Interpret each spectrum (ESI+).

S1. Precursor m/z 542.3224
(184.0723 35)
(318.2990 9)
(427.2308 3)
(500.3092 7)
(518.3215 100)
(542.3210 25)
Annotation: Ion formula C28H49NO7P+; adduct and structure open. Retention time: 68 s.

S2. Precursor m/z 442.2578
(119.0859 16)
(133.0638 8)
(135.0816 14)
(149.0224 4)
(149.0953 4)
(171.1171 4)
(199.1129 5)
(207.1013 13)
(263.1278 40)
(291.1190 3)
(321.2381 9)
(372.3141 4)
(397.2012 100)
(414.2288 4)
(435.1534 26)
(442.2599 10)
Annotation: Neutral losses: C2H7N to 397.2012. Fragments with one fitting formula: 119.0859 C9H11+. Retention time: 70 s.

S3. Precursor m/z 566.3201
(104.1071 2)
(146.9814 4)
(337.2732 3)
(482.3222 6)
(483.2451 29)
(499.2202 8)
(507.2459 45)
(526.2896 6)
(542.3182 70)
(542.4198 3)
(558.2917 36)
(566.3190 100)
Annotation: Ion formula C28H50NNaO7P+; adduct and structure open. Retention time: 78 s.

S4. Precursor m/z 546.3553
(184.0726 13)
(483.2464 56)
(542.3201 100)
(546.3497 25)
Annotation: Ion formula probably C28H53NO7P+. Much of the strong signal is not assigned to this ion. Retention time: 87 s.

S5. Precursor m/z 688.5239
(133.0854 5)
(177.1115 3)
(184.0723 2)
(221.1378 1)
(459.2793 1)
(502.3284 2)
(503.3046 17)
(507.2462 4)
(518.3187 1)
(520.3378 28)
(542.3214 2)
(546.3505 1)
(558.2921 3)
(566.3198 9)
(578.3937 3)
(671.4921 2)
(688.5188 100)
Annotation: Ion formula probably C34H74NO12+. Retention time: 89 s.

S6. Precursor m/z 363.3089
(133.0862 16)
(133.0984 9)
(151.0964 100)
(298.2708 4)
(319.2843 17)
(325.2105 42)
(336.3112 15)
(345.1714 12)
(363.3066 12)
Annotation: [M+H]+ of C20H42O5; probably 3,6,9,12-Tetraoxatetracosan-1-ol, CCCCCCCCCCCCOCCOCCOCCOCCO or a near isomer. Likely class: Organooxygen compounds. Estimated probability 0.70. Retention time: 115 s.
Assigned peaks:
  m/z 363.3066 C20H43O5+ (precursor)
  m/z 319.2843 C18H39O4+ loss of C2H4O
  m/z 151.0964 C6H15O4+
Possible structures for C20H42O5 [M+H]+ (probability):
  3,6,9,12-Tetraoxatetracosan-1-ol, CCCCCCCCCCCCOCCOCCOCCOCCO (31%)
  none of these (69%)

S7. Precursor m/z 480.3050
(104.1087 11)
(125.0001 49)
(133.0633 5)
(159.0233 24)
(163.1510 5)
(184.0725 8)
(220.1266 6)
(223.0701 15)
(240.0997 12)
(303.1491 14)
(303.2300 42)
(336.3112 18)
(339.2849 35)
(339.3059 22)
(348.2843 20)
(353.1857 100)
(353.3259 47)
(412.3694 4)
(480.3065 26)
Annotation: Ion formula probably C23H47NO7P+. A better scan would help confirm this. Retention time: 123 s.

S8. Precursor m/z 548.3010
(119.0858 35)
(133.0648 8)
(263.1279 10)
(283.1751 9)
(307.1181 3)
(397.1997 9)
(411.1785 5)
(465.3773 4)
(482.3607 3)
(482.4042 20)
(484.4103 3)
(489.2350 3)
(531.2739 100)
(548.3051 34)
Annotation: Ion C33H42NO6+, likely [M+NH4]+ of C33H38O6; structure open. A better scan would help confirm this. Estimated probability 0.72. Retention time: 124 s.
Assigned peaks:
  m/z 548.3051 C33H42NO6+ (precursor)
  m/z 531.2739 C33H39O6+ loss of NH3
  m/z 411.1785 C24H27O6+
  m/z 397.1997 C24H29O5+
  m/z 263.1279 C15H19O4+
  m/z 133.0648 C9H9O+
  m/z 119.0858 C9H11+

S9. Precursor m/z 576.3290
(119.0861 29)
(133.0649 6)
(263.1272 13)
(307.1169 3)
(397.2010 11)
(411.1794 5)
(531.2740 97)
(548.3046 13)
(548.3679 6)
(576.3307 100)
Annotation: Neutral losses: C2H7N to 531.2740. Fragments with one fitting formula: 119.0861 C9H11+. Tentative formulas, best first: C35H46NO6+ (score 0.37, explains 80%). Retention time: 124 s.

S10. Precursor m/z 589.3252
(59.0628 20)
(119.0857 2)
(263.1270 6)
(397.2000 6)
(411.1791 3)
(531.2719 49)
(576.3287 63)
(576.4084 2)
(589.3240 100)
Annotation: Ion formula probably C35H45N2O6+. This ion alone may not settle the call. Retention time: 124 s.

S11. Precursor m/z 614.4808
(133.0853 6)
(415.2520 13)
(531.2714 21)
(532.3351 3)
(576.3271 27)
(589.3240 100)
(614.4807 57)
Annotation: Ion C31H68NO10+, likely [M+NH4]+ of C31H64O10; structure open. Much of the strong signal is not assigned to this ion. Retention time: 125 s.

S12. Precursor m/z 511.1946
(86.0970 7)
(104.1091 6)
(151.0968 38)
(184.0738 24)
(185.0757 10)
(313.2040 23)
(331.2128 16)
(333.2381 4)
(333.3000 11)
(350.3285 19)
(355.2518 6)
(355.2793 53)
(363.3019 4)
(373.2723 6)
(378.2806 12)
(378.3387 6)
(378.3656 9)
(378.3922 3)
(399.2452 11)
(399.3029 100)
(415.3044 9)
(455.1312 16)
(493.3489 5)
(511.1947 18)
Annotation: Ion formula probably C23H38NaO7P2+. This ion alone may not settle the call. Much of the strong signal is not assigned to this ion. Retention time: 138 s.

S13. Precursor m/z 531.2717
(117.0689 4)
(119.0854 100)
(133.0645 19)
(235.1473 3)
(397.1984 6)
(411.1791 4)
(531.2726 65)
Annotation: Fragments with one fitting formula: 119.0854 C9H11+. Tentative formulas, best first: C28H44NaO6S+ (score 0.16, explains 97%); C25H43N2O8S+ (score 0.14, explains 93%). Retention time: 141 s.

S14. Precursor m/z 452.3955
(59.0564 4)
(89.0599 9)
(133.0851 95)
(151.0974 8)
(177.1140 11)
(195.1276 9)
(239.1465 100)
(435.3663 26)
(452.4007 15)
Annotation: Ion C24H54NO6+, likely [M+NH4]+ of C24H50O6; structure open. Likely class: Organooxygen compounds. Estimated probability 0.97. Retention time: 148 s.
Assigned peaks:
  m/z 435.3663 C24H51O6+ loss of NH3
  m/z 151.0974 C6H15O4+
Possible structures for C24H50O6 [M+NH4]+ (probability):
  CCCCCCCCCCCCCCOCCOCCOCCOCCOCCO (43%)
  CCCCCCCCCCCCC(C)OCCOCCOCCOCCOCCO (in silico) (5%)
  none of these (52%)

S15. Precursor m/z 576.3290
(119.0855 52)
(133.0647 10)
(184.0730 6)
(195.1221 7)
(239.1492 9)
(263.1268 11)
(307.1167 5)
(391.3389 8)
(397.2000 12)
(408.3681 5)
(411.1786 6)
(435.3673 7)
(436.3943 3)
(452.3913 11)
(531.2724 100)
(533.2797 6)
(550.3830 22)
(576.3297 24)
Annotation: Neutral losses: C2H7N to 531.2724. Fragments with one fitting formula: 119.0855 C9H11+. Retention time: 160 s.

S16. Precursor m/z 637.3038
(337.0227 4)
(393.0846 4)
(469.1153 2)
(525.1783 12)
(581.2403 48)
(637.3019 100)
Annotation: Ion formula probably C33H51O8P2+. This ion alone may not settle the call. Estimated probability 0.59. Retention time: 162 s.
Assigned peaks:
  m/z 637.3019 C33H51O8P2+ (precursor)
  m/z 581.2403 C29H43O8P2+ loss of C4H8
  m/z 525.1783 C25H35O8P2+
  m/z 469.1153 C21H27O8P2+
  m/z 393.0846 C15H23O8P2+
  m/z 337.0227 C11H15O8P2+

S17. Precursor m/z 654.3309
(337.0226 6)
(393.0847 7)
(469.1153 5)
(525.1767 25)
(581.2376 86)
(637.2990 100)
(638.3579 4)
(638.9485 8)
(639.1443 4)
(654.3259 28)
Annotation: Ion formula probably C33H54NO8P2+. The call may need more than this one scan. Estimated probability 0.51. Retention time: 162 s.
Assigned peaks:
  m/z 654.3259 C33H54NO8P2+ (precursor)
  m/z 581.2376 C29H43O8P2+ loss of C4H11N
  m/z 525.1767 C25H35O8P2+
  m/z 469.1153 C21H27O8P2+
  m/z 393.0847 C15H23O8P2+
  m/z 337.0226 C11H15O8P2+
Possible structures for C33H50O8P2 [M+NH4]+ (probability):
  CC(C)(C)c1ccc(OP2(=O)OCC3(CO2)COP(=O)(Oc2ccc(C(C)(C)C)cc2C(C)(C)C)OC3)c(C(C)(C)C)c1 (25%)
  none of these (75%)

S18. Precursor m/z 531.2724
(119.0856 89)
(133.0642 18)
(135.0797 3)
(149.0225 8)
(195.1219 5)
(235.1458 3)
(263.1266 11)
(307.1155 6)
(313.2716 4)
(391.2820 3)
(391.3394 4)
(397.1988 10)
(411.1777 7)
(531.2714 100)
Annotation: Ion formula probably C33H39O6+. This ion alone may not settle the call. Estimated probability 0.67. Retention time: 171 s.
Assigned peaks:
  m/z 531.2714 C33H39O6+ (precursor)
  m/z 411.1777 C24H27O6+
  m/z 397.1988 C24H29O5+
  m/z 307.1155 C16H19O6+
  m/z 263.1266 C15H19O4+
  m/z 195.1219 C8H19O5+
  m/z 149.0225 C8H5O3+
  m/z 133.0642 C9H9O+
  m/z 119.0856 C9H11+

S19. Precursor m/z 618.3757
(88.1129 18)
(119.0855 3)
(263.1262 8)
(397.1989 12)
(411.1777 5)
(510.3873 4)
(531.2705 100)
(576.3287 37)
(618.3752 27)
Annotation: Neutral losses: C3H6 to 576.3287. Fragments with one fitting formula: 88.1129 C5H14N+. Tentative formulas, best first: C38H52NO6+ (score 0.20, explains 100%). Retention time: 174 s.

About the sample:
Organism or sample type: Homo sapiens
Sample: material: plasma
Title: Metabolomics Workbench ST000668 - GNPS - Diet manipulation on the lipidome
